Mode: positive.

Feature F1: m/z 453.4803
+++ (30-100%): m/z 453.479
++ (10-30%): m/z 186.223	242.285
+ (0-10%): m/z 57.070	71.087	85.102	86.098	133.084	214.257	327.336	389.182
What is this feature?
[M+H]+ of C29H60N2O; a weak lead is 1-dodecyl-3-hexadecylurea, CCCCCCCCCCCCCCCCNC(=O)NCCCCCCCCCCCC or something close to it. Likely class: Organic carbonic acids and derivatives. (p = 0.52). Elutes at 16.8 min.
Annotated peaks: m/z 57.070 C4H9+; m/z 71.087 C5H11+; m/z 85.102 C6H13+; m/z 186.223 C12H28N+; m/z 242.285 C16H36N+; m/z 327.336 C20H43N2O+; m/z 453.479 C29H61N2O+ (precursor)
Structure candidates for C29H60N2O [M+H]+, most likely first: 1-dodecyl-3-hexadecylurea, CCCCCCCCCCCCCCCCNC(=O)NCCCCCCCCCCCC: 0.42; something else: 0.58

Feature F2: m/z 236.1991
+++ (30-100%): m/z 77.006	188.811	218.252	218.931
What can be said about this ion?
Ion formula C13H27NNaO+; adduct and structure open. This ion alone may not settle the call. Some main peaks are unassigned, so the spectrum may be mixed. Elutes at 16.8 min.

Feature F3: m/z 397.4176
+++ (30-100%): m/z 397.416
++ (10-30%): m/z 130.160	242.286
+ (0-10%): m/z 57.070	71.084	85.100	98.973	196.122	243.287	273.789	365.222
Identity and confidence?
Best ion formula, uncertain: C25H53N2O+. This scan alone may not settle the call. (p = 0.71). Elutes at 16.8 min.
Annotated peaks: m/z 57.070 C4H9+; m/z 130.160 C8H20N+; m/z 397.416 C25H53N2O+ (precursor)

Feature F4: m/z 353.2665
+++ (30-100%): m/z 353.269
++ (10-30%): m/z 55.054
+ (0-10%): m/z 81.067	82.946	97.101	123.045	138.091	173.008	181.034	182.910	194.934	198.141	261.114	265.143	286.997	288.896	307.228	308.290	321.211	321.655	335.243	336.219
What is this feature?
No formula scored well. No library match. Elutes at 16.8 min.

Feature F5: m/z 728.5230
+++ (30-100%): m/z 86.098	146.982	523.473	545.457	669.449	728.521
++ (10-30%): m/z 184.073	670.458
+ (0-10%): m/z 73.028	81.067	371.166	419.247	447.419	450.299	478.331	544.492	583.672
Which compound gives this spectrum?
C38H76NNaO8P+; most likely C38H76NO8P as [M+Na]+. No structure assigned. Likely class: Glycerophospholipids. (p = 0.74). Elutes at 16.8 min.
Annotated peaks: m/z 146.982 C2H5NaO4P+; m/z 544.492 C32H66NO5+; m/z 669.449 C35H67NaO8P+ loss of C3H9N; m/z 728.521 C38H76NNaO8P+ (precursor)

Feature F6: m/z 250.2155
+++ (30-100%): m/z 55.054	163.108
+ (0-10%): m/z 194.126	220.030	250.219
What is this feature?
C14H29NNaO+; most likely C14H29NO as [M+Na]+. No structure assigned. This ion alone may not settle the call. (p = 0.87). Elutes at 16.9 min.
Annotated peaks: m/z 55.054 C4H7+; m/z 163.108 C9H16NaO+ loss of C5H13N

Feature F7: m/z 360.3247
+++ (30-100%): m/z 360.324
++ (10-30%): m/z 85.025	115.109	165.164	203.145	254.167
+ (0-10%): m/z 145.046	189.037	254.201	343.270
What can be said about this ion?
Ion formula C22H43NNaO+; adduct and structure open. This ion alone may not settle the call. Elutes at 16.9 min.

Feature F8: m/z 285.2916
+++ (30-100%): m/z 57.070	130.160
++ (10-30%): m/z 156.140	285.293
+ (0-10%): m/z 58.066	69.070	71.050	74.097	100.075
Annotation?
Likely 1,1,3,3-Tetrabutylurea, CCCCN(CCCC)C(O)=[N+](CCCC)CCCC (C17H36N2O, [M+H]+). (p = 0.72). Elutes at 17.0 min.
Annotated peaks: m/z 57.070 C4H9+ (*CCCC); m/z 74.097 C4H12N+; m/z 100.075 C5H10NO+; m/z 130.160 C8H20N+ (*N(CCCC)CCCC); m/z 285.293 C17H37N2O+ (precursor)
Structure candidates for C17H37N2O [M+H]+, most likely first: 1,1,3,3-Tetrabutylurea, CCCCN(CCCC)C(O)=[N+](CCCC)CCCC: 0.72; something else: 0.28

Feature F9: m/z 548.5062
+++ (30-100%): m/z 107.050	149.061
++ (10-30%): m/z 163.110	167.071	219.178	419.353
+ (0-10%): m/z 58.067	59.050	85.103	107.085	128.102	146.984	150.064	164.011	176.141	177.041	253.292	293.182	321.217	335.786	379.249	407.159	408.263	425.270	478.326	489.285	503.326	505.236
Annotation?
[M+NH4]+ of C35H62O3; probably Irganox 1076, CCCCCCCCCCCCCCCCCCOC(=O)CCc1cc(C(C)(C)C)c(O)c(C(C)(C)C)c1 or a near isomer. Likely class: Fatty Acyls. This scan alone may not settle the call. (p = 0.78). Elutes at 17.1 min.
Annotated peaks: m/z 107.050 C7H7O+; m/z 107.085 C8H11+; m/z 149.061 C9H9O2+; m/z 167.071 C9H11O3+; m/z 419.353 C27H47O3+
Structure candidates for C35H62O3 [M+NH4]+, most likely first: Irganox 1076, CCCCCCCCCCCCCCCCCCOC(=O)CCc1cc(C(C)(C)C)c(O)c(C(C)(C)C)c1: 0.78; something else: 0.22

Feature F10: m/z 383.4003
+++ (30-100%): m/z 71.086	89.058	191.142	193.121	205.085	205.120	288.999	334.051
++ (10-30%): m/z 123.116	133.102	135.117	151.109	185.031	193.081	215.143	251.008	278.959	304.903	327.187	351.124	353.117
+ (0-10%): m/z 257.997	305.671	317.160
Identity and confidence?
No formula scored well. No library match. Elutes at 17.1 min.

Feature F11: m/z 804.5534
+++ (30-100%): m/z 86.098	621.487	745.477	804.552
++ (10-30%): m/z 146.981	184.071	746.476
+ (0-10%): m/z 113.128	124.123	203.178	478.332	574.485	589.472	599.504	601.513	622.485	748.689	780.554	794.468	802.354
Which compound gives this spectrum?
C44H80NNaO8P+; most likely C44H80NO8P as [M+Na]+. No structure assigned. Likely class: Glycerophospholipids. (p = 0.70). Elutes at 17.1 min.
Annotated peaks: m/z 86.098 C5H12N+; m/z 146.981 C2H5NaO4P+; m/z 574.485 C36H64NO4+; m/z 745.477 C41H71NaO8P+ loss of C3H9N; m/z 746.476 C40H70NNaO8P+ loss of C4H10; m/z 804.552 C44H80NNaO8P+ (precursor)

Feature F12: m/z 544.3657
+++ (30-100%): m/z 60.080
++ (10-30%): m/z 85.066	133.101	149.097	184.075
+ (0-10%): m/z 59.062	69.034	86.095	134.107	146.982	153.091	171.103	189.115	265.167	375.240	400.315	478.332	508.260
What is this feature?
No formula scored well. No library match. Elutes at 17.1 min.

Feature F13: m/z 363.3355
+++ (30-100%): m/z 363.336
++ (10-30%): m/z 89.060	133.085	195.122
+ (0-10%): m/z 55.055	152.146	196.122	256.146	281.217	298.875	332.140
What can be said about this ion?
Ion formula C21H44N2NaO+; adduct and structure open. This ion alone may not settle the call. Elutes at 17.3 min.

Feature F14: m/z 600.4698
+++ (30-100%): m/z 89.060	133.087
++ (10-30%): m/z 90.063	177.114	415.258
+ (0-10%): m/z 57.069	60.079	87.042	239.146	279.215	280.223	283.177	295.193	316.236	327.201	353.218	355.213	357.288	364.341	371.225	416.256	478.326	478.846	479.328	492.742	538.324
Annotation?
[M+NH4]+ of C30H62O10; probably Polidocanol, CCCCCCCCCCCCOCCOCCOCCOCCOCCOCCOCCOCCOCCO or a near isomer. Likely class: Organooxygen compounds. (p = 0.82). Elutes at 17.3 min.
Annotated peaks: m/z 89.060 C4H9O2+; m/z 133.087 C6H13O3+; m/z 177.114 C11H15NO+•; m/z 327.201 C14H31O8+; m/z 371.225 C16H35O9+
Structure candidates for C30H62O10 [M+NH4]+, most likely first: Polidocanol, CCCCCCCCCCCCOCCOCCOCCOCCOCCOCCOCCOCCOCCO: 0.82; something else: 0.18

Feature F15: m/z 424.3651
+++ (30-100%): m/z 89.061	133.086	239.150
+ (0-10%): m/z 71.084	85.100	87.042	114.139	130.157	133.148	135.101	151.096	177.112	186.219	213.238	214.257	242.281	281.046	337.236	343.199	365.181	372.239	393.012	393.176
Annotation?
Ion formula C22H50NO6+; adduct and structure open. This scan alone may not settle the call. Elutes at 17.3 min.

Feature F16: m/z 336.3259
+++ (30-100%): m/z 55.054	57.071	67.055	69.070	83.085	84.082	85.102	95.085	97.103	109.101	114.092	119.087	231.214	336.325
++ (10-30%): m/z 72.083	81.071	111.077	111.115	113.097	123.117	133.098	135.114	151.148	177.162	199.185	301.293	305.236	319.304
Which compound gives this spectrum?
Best ion formula, uncertain: C22H42NO+. This scan alone may not settle the call. (p = 0.83). Elutes at 17.5 min.
Annotated peaks: m/z 55.054 C4H7+; m/z 67.055 C5H7+; m/z 69.070 C5H9+; m/z 83.085 C6H11+; m/z 84.082 C5H10N+; m/z 85.102 C6H13+; m/z 95.085 C7H11+; m/z 109.101 C8H13+; m/z 113.097 C7H13O+; m/z 114.092 C6H12NO+; m/z 123.117 C9H15+; m/z 151.148 C11H19+; m/z 336.325 C22H42NO+ (precursor)

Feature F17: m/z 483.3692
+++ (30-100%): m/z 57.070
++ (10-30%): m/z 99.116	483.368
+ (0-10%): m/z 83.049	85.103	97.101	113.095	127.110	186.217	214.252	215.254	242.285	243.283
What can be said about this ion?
Best ion formula, uncertain: C28H51O6+. May be an in-source fragment. (p = 0.83). Elutes at 17.6 min.
Annotated peaks: m/z 57.070 C4H9+; m/z 99.116 C7H15+; m/z 483.368 C28H51O6+ (precursor)

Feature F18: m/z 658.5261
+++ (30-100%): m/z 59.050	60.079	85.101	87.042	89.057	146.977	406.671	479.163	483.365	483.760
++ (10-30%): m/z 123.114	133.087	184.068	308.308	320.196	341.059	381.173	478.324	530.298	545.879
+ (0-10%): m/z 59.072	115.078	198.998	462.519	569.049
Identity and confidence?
Best ion formula, uncertain: C37H72NO8+. This scan alone may not settle the call. Some main peaks are unassigned, so the spectrum may be mixed. Elutes at 17.6 min.

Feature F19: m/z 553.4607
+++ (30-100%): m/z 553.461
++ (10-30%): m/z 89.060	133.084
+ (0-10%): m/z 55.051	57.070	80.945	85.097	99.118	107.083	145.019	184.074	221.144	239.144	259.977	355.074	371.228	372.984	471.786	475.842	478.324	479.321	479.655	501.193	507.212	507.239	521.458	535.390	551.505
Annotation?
Best ion formula, uncertain: C35H62NaO3+. This ion alone may not settle the call. Elutes at 17.8 min.

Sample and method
Organism: Mus musculus
Mass spectrometer: 6545 Q-TOF LC/MS
Study design: Bronchoalveolar lavage fluid from mice with or without induced acute respiratory distress syndrome was analysed by untargeted metabolomics. ARDS mice were treated with engineered extracellular vesicles carrying IL-10 or IL-4, and compared with sham-treated and LPS-only mice and with healthy controls.
Extract: chloroform-methanol-water (1:3:1)
Treatment: sham
Latitude and longitude as deposited: 40.00 N, 83.02 W
Health: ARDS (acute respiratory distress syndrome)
Material: bronchoalveolar lavage fluid
Title: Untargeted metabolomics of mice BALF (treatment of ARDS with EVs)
